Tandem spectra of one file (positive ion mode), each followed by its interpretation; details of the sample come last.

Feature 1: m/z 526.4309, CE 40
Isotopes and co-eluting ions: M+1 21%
peaks = [(57.0709,35,"C4H9+"),(64.9176,17),(71.0864,24,"C5H11+"),(72.8754,15),(85.1018,21,"C6H13+"),(88.0399,32),(89.0605,100),(133.0863,51),(171.2070,17),(177.1131,31),(221.1411,20),(225.2865,17),(301.7885,29),(327.2009,52),(341.3049,51)]
Best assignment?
Best ion formula, uncertain: C27H60NO8+. It comes off at 1.9 min.

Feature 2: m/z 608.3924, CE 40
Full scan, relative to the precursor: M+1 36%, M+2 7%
peaks = [(60.0818,6,"C3H10N+"),(71.0738,3),(86.0972,29,"C5H12N+"),(98.9848,3),(104.1073,2),(125.0001,18,"C2H6O4P+"),(184.0737,100,"C5H15NO4P+"),(301.7816,3),(380.3235,1),(446.4490,1),(608.3901,9,"precursor")]
Identity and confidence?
Tentatively the lipid PC 22:1;O (C30H58NO9P, [M+H]+). It comes off at 1.9 min.

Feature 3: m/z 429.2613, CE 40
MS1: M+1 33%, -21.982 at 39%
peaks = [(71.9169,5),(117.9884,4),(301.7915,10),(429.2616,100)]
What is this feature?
Composition C24H38NaO5+; not identified further. Another ion of the same compound would help confirm this. It comes off at 1.9 min.

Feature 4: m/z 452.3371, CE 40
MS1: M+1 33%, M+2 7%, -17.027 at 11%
peaks = [(51.9719,21),(69.0709,42,"C5H9+"),(71.0865,22,"C5H11+"),(73.0742,18),(79.0085,17),(80.9491,20),(89.0609,61),(129.1282,18,"C8H17O+"),(133.0861,42),(149.0235,100,"C8H5O3+"),(163.0919,19),(167.0349,25,"C8H7O4+"),(239.1499,71),(301.8070,26),(440.2735,20)]
What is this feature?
C26H46NO5+; most likely C26H42O5 as [M+NH4]+. No structure assigned. It comes off at 1.9 min.

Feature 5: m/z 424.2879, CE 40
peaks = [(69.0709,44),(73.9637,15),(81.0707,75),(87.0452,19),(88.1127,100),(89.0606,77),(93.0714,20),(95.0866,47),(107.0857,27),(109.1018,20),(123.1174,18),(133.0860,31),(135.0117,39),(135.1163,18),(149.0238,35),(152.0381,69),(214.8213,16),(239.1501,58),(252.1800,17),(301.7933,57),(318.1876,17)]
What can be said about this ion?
By mass alone: 149.0238 C8H5O3+, 123.1174 C9H15+, 109.1018 C8H13+, 107.0857 C8H11+, 95.0866 C7H11+, 89.0606 C4H9O2+, 88.1127 C5H14N+, 81.0707 C6H9+, 69.0709 C5H9+. Commonly read as 149.0238 (phthalate), 89.0606 (polyethylene glycol unit), though other structures fit. No formula scored well. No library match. The spectrum may be mixed. It comes off at 1.9 min.

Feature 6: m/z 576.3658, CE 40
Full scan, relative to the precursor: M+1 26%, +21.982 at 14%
peaks = [(60.0818,7,"C3H10N+"),(63.9207,2),(71.0736,3),(86.0972,35,"C5H12N+"),(98.9851,3),(102.1289,4,"C6H16N+"),(104.1077,2),(125.0003,22,"C2H6O4P+"),(184.0736,100,"C5H15NO4P+"),(301.8003,4),(388.3888,3),(447.2337,3),(499.1454,3),(576.3665,3,"precursor")]
Annotation?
Tentatively the lipid PC 21:1;O (C29H56NO9P, [M+H-H2O]+). It comes off at 1.9 min.

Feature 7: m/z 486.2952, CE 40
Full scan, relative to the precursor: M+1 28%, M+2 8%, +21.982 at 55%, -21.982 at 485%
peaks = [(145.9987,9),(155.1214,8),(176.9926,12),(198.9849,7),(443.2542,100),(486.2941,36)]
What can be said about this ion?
Composition C23H46NNaO6P+; not identified further. It comes off at 1.9 min.

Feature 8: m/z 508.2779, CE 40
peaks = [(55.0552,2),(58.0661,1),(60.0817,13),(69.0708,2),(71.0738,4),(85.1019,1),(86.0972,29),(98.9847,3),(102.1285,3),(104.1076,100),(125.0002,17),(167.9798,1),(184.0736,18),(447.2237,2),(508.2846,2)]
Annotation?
Candidate ion formulas, none certain: C27H39N3NaO5+ (score 0.51, explains 88%). The first would be C27H39N3O5 as [M+Na]+. Assuming C27H39N3NaO5+: assigned ions: 104.1076 C5H14NO+, 86.0972 C5H12N+, 60.0817 C3H10N+. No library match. The spectrum may be mixed. It comes off at 1.9 min.

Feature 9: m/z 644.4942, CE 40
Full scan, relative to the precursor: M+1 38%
peaks = [(57.0711,26,"C4H9+"),(71.0866,33,"C5H11+"),(85.1021,18,"C6H13+"),(89.0606,100,"C4H9O2+"),(133.0862,54,"C6H13O3+"),(177.1131,17,"C8H17O4+"),(212.0267,9),(244.9688,12),(301.7968,19),(632.6405,11)]
Annotation?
[M+NH4]+ of C32H66O11; a weak lead is CCCCCCCCCCCCOCCOCCOCCOCCOCCOCCOCCOCCOCCOCCO or something close to it. Likely class: Organooxygen compounds. It comes off at 1.9 min.
Ranked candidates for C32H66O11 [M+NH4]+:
- CCCCCCCCCCCCOCCOCCOCCOCCOCCOCCOCCOCCOCCOCCO, p=0.51
- not listed, p=0.49

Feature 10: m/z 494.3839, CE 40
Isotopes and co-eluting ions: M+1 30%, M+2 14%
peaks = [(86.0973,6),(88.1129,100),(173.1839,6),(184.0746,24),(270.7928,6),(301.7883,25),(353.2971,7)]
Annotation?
Candidate ion formulas, none certain: C29H52NO5+ (score 0.70, explains 58%). Assuming C29H52NO5+: peaks explained: 88.1129 C5H14N+, 86.0973 C5H12N+. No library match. It comes off at 1.9 min.

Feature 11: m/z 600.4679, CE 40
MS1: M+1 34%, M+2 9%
peaks = [(57.0710,31,"C4H9+"),(71.0865,29,"C5H11+"),(85.1021,12,"C6H13+"),(89.0605,100,"C4H9O2+"),(117.0915,12,"C6H13O2+"),(133.0863,65,"C6H13O3+"),(177.1129,26,"C8H17O4+"),(200.0775,14,"C5H14NO7+"),(257.2495,18,"C16H33O2+"),(301.7872,43),(415.2532,13),(529.1832,13)]
Annotation?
Likely Polidocanol, CCCCCCCCCCCCOCCOCCOCCOCCOCCOCCOCCOCCOCCO or a close isomer (C30H62O10, [M+NH4]+). Likely class: Organooxygen compounds. It comes off at 1.9 min.
Ranked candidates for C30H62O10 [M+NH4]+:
- Polidocanol, CCCCCCCCCCCCOCCOCCOCCOCCOCCOCCOCCOCCOCCO, p=0.79
- not listed, p=0.21

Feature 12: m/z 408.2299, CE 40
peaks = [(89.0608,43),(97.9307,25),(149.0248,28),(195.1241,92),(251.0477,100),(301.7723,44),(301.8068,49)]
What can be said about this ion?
[M+NH4]+ of C22H31O4P; best candidate, uncertain: Isodecyl diphenyl phosphate, CC(C)CCCCCCCOP(=O)(Oc1ccccc1)Oc1ccccc1. The spectrum may be mixed. It comes off at 2.0 min.

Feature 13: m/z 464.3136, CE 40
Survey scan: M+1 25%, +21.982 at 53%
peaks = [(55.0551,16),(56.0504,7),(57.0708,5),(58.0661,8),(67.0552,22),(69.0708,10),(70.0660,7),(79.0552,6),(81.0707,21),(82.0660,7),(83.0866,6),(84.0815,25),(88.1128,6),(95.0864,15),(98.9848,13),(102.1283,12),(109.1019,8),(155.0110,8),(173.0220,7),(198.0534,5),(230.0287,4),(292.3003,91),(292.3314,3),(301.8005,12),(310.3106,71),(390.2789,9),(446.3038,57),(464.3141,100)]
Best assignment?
C23H47NO6P+; most likely C23H46NO6P as [M+H]+. No structure assigned. It comes off at 2.0 min.

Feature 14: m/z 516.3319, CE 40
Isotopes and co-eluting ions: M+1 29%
peaks = [(55.0553,4),(57.0344,4),(57.0708,13,"C4H9+"),(67.0552,4,"C5H7+"),(69.0345,5,"C4H5O+"),(69.0709,5,"C5H9+"),(73.0295,3),(79.0551,6,"C6H7+"),(81.0708,5,"C6H9+"),(83.0499,3),(83.0866,3),(85.0294,4),(85.0657,10,"C5H9O+"),(91.0550,19,"C7H7+"),(93.0706,5,"C7H9+"),(97.0288,2),(97.0651,2),(102.1282,2),(105.0707,4,"C8H9+"),(109.0657,4,"C7H9O+"),(111.0812,8,"C7H11O+"),(123.0814,3),(125.0963,3),(127.0755,8,"C7H11O2+"),(129.0912,2),(133.1015,100,"C10H13+"),(147.0813,4),(149.0963,30,"C10H13O+"),(153.0912,9,"C9H13O2+"),(171.1020,22,"C9H15O3+"),(189.1127,25,"C9H17O4+"),(212.1495,2),(301.8009,6),(337.2015,5),(485.2897,7),(506.3768,2)]
Identity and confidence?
C30H46NO6+; most likely C30H42O6 as [M+NH4]+. No structure assigned. It comes off at 2.0 min.

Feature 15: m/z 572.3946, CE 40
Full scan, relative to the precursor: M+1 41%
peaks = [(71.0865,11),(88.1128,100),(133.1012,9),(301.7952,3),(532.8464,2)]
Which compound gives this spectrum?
By mass alone: 88.1128 C5H14N+, 71.0865 C5H11+. No formula scored well. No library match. It comes off at 2.0 min.

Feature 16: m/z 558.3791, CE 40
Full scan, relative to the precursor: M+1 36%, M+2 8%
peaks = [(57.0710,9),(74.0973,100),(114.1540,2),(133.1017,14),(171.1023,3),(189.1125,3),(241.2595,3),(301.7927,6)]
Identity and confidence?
Candidate ion formulas, none certain: C33H52NO6+ (score 0.75, explains 60%). Assuming C33H52NO6+: assigned ions: 133.1017 C10H13+, 74.0973 C4H12N+, 57.0710 C4H9+. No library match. It comes off at 2.0 min.

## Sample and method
Species: Homo sapiens
Instrument: Thermo Q Exactive HF hybrid Orbitrap
Study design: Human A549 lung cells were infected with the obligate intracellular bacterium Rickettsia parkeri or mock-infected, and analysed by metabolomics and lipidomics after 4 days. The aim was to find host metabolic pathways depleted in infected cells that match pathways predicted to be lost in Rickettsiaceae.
Run details: treatment: mock infection (DMEM only); material: A549 cells; time: 4 days; strain: A549
Data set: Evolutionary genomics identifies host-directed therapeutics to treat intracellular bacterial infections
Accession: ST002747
